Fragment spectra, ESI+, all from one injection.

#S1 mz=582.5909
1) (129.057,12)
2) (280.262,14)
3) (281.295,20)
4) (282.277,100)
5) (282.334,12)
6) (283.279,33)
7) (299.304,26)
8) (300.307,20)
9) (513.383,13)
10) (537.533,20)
Composition C36H76N3O2+; not identified further. This ion alone may not settle the call. Eluted at 10.8 min.

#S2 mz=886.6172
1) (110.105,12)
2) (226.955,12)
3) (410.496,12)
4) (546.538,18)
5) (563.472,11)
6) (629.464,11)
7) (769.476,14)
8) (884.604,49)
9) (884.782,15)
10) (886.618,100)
Composition C46H89NNaO13+; not identified further. This ion alone may not settle the call. Eluted at 10.8 min.

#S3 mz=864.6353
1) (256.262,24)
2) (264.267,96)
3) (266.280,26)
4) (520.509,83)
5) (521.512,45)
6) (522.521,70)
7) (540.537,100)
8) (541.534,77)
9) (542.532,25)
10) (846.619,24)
Likely formula C46H89NO13 ([M+H]+, ion C46H90NO13+). Eluted at 10.8 min.

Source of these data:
Species: Homo sapiens
MS platform: maXis
Material: cystic fibrosis sputum
Data set: Microbial Demo Data ASM 2017
Tags: P. aeruginosa
Repository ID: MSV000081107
